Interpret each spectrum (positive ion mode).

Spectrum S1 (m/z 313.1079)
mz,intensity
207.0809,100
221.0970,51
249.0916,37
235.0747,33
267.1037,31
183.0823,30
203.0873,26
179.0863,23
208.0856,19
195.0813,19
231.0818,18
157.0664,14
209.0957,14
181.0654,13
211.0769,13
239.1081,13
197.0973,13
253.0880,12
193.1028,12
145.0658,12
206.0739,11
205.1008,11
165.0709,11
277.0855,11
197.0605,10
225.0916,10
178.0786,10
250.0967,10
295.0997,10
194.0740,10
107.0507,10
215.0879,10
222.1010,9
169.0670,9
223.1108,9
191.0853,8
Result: C18H17O5+; most likely C18H16O5 as [M+H]+. No structure assigned. Confidence 0.86. Observed at 2.9 min.
Peak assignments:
  295.0997: C18H15O4+ (H2O lost)
  267.1037: C17H15O3+ (CH2O2 lost)
  253.0880: C16H13O3+ (C2H4O2 lost)
  249.0916: C17H13O2+ (CH2O2 + H2O lost)
  239.1081: C16H15O2+ (C2H2O3 lost)
  231.0818: C17H11O+ (CH6O4 lost)
  225.0916: C15H13O2+ (C3H4O3 lost)
  221.0970: C16H13O+ (C2H4O4 lost)
  215.0879: C17H11+ (CH6O5 lost)
  211.0769: C14H11O2+
  207.0809: C15H11O+
  203.0873: C16H11+
  197.0973: C14H13O+
  197.0605: C13H9O2+
  195.0813: C14H11O+
  193.1028: C15H13+
  183.0823: C13H11O+
  181.0654: C13H9O+
  179.0863: C14H11+
  169.0670: C12H9O+
  165.0709: C13H9+
  157.0664: C11H9O+
  145.0658: C10H9O+
  107.0507: C7H7O+

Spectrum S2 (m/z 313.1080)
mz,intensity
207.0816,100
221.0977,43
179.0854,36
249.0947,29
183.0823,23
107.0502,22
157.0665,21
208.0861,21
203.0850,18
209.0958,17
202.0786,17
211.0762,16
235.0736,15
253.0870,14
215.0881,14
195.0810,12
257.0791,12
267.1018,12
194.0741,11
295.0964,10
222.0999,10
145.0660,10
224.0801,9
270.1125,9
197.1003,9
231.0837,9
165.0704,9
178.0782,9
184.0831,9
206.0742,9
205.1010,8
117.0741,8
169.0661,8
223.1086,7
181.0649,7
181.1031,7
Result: C18H17O5+; most likely C18H16O5 as [M+H]+. No structure assigned. Confidence 0.84. Observed at 2.9 min.
Peak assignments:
  267.1018: C17H15O3+ (CH2O2 lost)
  253.0870: C16H13O3+ (C2H4O2 lost)
  249.0947: C17H13O2+ (CH2O2 + H2O lost)
  231.0837: C17H11O+ (CH6O4 lost)
  221.0977: C16H13O+ (C2H4O4 lost)
  215.0881: C17H11+ (CH6O5 lost)
  211.0762: C14H11O2+
  207.0816: C15H11O+
  195.0810: C14H11O+
  183.0823: C13H11O+
  181.1031: C14H13+
  181.0649: C13H9O+
  169.0661: C12H9O+
  165.0704: C13H9+
  157.0665: C11H9O+
  145.0660: C10H9O+
  107.0502: C7H7O+

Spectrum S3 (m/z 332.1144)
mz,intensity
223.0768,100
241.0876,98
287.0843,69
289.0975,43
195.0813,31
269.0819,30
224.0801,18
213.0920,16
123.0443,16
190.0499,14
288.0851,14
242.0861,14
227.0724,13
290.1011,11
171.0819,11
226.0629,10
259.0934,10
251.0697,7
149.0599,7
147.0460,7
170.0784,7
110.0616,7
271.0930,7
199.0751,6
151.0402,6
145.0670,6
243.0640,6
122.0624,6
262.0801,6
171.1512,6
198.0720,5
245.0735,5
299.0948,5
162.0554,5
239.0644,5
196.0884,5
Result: Ion formula probably C17H18NO6+. Confidence 0.85. Observed at 3.0 min.
Peak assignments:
  269.0819: C16H13O4+ (CH5NO2 lost)
  241.0876: C15H13O3+ (C2H5NO3 lost)
  227.0724: C14H11O3+
  223.0768: C15H11O2+
  213.0920: C14H13O2+
  195.0813: C14H11O+
  190.0499: C10H8NO3+
  171.0819: C12H11O+
  162.0554: C9H8NO2+
  151.0402: C8H7O3+
  149.0599: C9H9O2+
  147.0460: C9H7O2+
  145.0670: C10H9O+
  110.0616: C6H8NO+

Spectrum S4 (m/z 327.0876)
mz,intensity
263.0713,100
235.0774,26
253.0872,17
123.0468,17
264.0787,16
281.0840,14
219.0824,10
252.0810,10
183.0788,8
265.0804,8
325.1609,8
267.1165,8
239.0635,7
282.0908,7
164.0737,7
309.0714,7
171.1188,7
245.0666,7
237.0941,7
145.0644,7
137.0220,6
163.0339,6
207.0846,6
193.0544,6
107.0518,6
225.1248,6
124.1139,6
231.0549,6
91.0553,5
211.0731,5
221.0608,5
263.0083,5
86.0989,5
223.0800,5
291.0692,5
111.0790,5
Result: C18H15O6+; most likely C18H14O6 as [M+H]+. No structure assigned. Confidence 0.82. Observed at 3.0 min.
Peak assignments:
  291.0692: C18H11O4+ (2 H2O lost)
  281.0840: C17H13O4+ (CH2O2 lost)
  263.0713: C17H11O3+ (CH2O2 + H2O lost)
  253.0872: C16H13O3+ (C2H2O3 lost)
  237.0941: C16H13O2+ (C2H2O4 lost)
  235.0774: C16H11O2+ (C2H4O4 lost)
  221.0608: C15H9O2+
  219.0824: C16H11O+
  91.0553: C7H7+

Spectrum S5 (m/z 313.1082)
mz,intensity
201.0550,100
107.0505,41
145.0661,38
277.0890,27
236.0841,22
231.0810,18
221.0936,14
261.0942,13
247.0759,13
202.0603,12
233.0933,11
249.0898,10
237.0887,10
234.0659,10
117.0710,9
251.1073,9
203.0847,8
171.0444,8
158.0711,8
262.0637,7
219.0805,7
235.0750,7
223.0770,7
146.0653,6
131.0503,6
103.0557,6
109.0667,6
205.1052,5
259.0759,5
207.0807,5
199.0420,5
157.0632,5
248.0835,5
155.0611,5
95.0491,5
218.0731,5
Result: C18H17O5+; most likely C18H16O5 as [M+H]+. No structure assigned. Confidence 0.74. Observed at 3.4 min.
Peak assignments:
  277.0890: C18H13O3+ (2 H2O lost)
  259.0759: C18H11O2+ (3 H2O lost)
  251.1073: C17H15O2+ (CH2O3 lost)
  247.0759: C17H11O2+ (CH6O3 lost)
  231.0810: C17H11O+ (CH6O4 lost)
  223.0770: C15H11O2+ (C3H6O3 lost)
  219.0805: C16H11O+ (C2H6O4 lost)
  207.0807: C15H11O+
  201.0550: C12H9O3+
  199.0420: C12H7O3+
  171.0444: C11H7O2+
  145.0661: C10H9O+
  131.0503: C9H7O+
  117.0710: C9H9+
  109.0667: C7H9O+
  107.0505: C7H7O+
  103.0557: C8H7+
  95.0491: C6H7O+

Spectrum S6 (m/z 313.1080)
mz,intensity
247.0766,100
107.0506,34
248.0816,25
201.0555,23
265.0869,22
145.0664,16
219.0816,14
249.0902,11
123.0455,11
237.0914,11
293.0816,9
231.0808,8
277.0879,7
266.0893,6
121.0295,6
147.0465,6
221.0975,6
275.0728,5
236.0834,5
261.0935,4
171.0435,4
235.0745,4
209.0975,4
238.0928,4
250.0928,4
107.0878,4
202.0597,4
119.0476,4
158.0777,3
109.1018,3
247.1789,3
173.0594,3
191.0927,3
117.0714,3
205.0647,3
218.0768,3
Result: C18H17O5+; most likely C18H16O5 as [M+H]+. No structure assigned. Confidence 0.79. Observed at 3.5 min.
Peak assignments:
  277.0879: C18H13O3+ (2 H2O lost)
  265.0869: C17H13O3+ (CH4O2 lost)
  247.0766: C17H11O2+ (CH6O3 lost)
  237.0914: C16H13O2+ (C2H4O3 lost)
  231.0808: C17H11O+ (CH6O4 lost)
  221.0975: C16H13O+ (C2H4O4 lost)
  219.0816: C16H11O+ (C2H6O4 lost)
  209.0975: C15H13O+
  201.0555: C12H9O3+
  147.0465: C9H7O2+
  145.0664: C10H9O+
  121.0295: C7H5O2+
  107.0506: C7H7O+

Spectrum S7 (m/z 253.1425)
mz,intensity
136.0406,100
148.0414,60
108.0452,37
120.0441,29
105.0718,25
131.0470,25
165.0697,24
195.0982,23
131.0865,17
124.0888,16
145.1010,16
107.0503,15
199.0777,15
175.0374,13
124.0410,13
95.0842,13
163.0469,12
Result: Fragments with one fitting formula: 131.0865 C10H11+. Formula: undetermined. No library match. Observed at 3.5 min.

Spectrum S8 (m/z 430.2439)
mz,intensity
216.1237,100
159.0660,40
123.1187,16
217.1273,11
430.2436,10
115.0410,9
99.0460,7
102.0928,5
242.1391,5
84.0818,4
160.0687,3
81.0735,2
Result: Likely COC(=O)CCC(=O)OCCN1C(C)(C)CC(OC(=O)CCC(=O)OC)CC1(C)C (C21H35NO8, [M+H]+). Class: Carboxylic acids and derivatives. Confidence 0.78. Observed at 3.5 min.
Ranked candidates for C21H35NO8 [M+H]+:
  78% COC(=O)CCC(=O)OCCN1C(C)(C)CC(OC(=O)CCC(=O)OC)CC1(C)C
  22% other
Peak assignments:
  430.2436: precursor
  242.1391: C12H20NO4+
  216.1237: C10H18NO4+
  159.0660: C7H11O4+
  123.1187: C9H15+
  115.0410: C5H7O3+
  102.0928: C5H12NO+
  99.0460: C5H7O2+

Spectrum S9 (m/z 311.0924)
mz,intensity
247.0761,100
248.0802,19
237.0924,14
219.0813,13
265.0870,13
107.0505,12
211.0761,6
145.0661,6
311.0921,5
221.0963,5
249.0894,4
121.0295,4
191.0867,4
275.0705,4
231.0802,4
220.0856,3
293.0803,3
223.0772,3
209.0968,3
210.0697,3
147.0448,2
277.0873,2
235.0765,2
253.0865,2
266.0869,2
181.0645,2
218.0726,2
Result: C18H15O5+; most likely C18H14O5 as [M+H]+. No structure assigned. Confidence 0.88. Observed at 3.5 min.
Peak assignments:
  311.0921: precursor
  265.0870: C17H13O3+ (CH2O2 lost)
  247.0761: C17H11O2+ (CH2O2 + H2O lost)
  237.0924: C16H13O2+ (C2H2O3 lost)
  221.0963: C16H13O+ (C2H2O4 lost)
  219.0813: C16H11O+ (C2H4O4 lost)
  211.0761: C14H11O2+
  191.0867: C15H11+
  145.0661: C10H9O+
  121.0295: C7H5O2+
  107.0505: C7H7O+

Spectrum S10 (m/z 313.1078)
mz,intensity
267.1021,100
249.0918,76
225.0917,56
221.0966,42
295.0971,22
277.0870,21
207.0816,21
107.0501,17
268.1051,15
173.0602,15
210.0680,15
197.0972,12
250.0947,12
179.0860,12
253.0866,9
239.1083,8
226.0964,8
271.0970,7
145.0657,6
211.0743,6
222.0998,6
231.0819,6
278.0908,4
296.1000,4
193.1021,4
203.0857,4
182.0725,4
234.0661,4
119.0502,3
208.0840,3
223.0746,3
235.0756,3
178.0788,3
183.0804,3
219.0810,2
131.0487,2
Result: C18H17O5+; most likely C18H16O5 as [M+H]+. No structure assigned. Confidence 0.90. Observed at 3.8 min.
Peak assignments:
  295.0971: C18H15O4+ (H2O lost)
  277.0870: C18H13O3+ (2 H2O lost)
  271.0970: C16H15O4+ (C2H2O lost)
  267.1021: C17H15O3+ (CH2O2 lost)
  253.0866: C16H13O3+ (C2H4O2 lost)
  249.0918: C17H13O2+ (CH2O2 + H2O lost)
  239.1083: C16H15O2+ (C2H2O3 lost)
  231.0819: C17H11O+ (CH6O4 lost)
  225.0917: C15H13O2+ (C3H4O3 lost)
  221.0966: C16H13O+ (C2H4O4 lost)
  207.0816: C15H11O+
  197.0972: C14H13O+
  193.1021: C15H13+
  179.0860: C14H11+
  173.0602: C11H9O2+
  145.0657: C10H9O+
  107.0501: C7H7O+

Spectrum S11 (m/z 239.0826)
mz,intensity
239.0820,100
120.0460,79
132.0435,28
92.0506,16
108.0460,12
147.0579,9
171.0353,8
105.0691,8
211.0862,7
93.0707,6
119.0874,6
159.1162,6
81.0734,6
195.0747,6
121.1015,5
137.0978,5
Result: Ion formula probably C14H11N2O2+. This spectrum alone may not be enough to confirm it. Confidence 0.70. Observed at 3.8 min.
Peak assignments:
  239.0820: precursor
  120.0460: C7H6NO+
  108.0460: C6H6NO+
  92.0506: C6H6N+

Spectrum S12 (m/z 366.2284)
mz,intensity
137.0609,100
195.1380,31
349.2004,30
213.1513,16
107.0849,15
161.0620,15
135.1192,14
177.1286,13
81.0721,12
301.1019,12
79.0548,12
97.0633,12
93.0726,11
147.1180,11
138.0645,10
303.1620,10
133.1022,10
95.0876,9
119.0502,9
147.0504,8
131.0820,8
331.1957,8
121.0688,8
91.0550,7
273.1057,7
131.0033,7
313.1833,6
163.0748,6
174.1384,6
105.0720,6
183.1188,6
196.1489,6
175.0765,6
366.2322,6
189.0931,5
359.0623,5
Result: C20H32NO5+; most likely C20H28O5 as [M+NH4]+. No structure assigned. Confidence 0.77. Observed at 3.9 min.
Peak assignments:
  366.2322: precursor
  313.1833: C20H25O3+ (2 H2O + NH3 lost)
  303.1620: C18H23O4+ (C2H9NO lost)
  213.1513: C12H21O3+
  195.1380: C12H19O2+
  189.0931: C12H13O2+
  183.1188: C14H15+
  177.1286: C12H17O+
  175.0765: C11H11O2+
  161.0620: C10H9O2+
  147.1180: C11H15+
  137.0609: C8H9O2+
  135.1192: C10H15+
  133.1022: C10H13+
  119.0502: C8H7O+
  105.0720: C8H9+
  95.0876: C7H11+
  91.0550: C7H7+
  79.0548: C6H7+

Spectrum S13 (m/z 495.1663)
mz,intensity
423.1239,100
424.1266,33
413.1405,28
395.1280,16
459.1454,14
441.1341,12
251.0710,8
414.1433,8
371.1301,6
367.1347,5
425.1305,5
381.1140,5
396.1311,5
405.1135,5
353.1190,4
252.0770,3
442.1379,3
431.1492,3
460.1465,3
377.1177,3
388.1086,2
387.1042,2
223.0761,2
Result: Ion formula probably C27H27O9+. Confidence 0.52. Observed at 3.9 min.
Peak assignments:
  459.1454: C27H23O7+ (2 H2O lost)
  441.1341: C27H21O6+ (3 H2O lost)
  423.1239: C27H19O5+ (H8O4 lost)
  413.1405: C26H21O5+ (CH6O4 lost)
  405.1135: C27H17O4+ (H10O5 lost)
  395.1280: C26H19O4+
  381.1140: C25H17O4+
  371.1301: C24H19O4+
  367.1347: C25H19O3+
  251.0710: C16H11O3+

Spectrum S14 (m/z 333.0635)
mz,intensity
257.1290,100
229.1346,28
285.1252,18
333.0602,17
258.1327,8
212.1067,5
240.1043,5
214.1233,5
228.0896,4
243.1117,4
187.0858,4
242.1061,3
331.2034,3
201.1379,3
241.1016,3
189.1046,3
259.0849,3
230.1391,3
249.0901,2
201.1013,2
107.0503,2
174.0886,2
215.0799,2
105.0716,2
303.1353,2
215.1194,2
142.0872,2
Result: The ion is C12H14N4NaO4S+. Another ion of the same compound would help confirm this. Much of the strong signal is not assigned to this ion. Observed at 3.9 min.

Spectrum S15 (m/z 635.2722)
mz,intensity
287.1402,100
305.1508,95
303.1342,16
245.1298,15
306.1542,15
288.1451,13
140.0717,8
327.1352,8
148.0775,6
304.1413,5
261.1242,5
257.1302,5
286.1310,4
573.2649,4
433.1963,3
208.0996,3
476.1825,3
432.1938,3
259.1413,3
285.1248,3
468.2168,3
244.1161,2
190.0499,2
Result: C33H39N4O9+; most likely C33H38N4O9 as [M+H]+. No structure assigned. Confidence 0.76. Observed at 4.0 min.
Peak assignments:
  327.1352: C18H19N2O4+
  305.1508: C16H21N2O4+
  304.1413: C13H22NO7+
  287.1402: C16H19N2O3+
  286.1310: C13H20NO6+
  261.1242: C14H17N2O3+
  257.1302: C15H17N2O2+
  245.1298: C14H17N2O2+
  148.0775: C9H10NO+
  140.0717: C7H10NO2+

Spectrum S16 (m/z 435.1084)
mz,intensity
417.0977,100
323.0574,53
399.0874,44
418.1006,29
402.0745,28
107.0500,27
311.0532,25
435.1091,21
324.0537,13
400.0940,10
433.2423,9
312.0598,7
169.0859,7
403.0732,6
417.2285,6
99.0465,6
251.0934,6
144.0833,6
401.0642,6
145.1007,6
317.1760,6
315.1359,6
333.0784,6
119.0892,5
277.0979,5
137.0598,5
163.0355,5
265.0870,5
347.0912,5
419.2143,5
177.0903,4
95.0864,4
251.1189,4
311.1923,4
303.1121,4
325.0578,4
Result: Mass differences fit H2O to 417.0977, 2 H2O to 399.0874. Formula: undetermined. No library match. Observed at 4.1 min.

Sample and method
Source: Ceratotherium simum simum
MS platform: maXis
Study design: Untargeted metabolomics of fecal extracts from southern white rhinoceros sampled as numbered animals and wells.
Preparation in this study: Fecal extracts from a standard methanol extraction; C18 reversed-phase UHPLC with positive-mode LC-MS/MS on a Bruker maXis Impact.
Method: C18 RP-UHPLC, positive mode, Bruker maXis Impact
Extract: methanol
Material: feces
Title: SD Zoo - TheWilds - Maxis
Tags: Rhino, fecal
Accession: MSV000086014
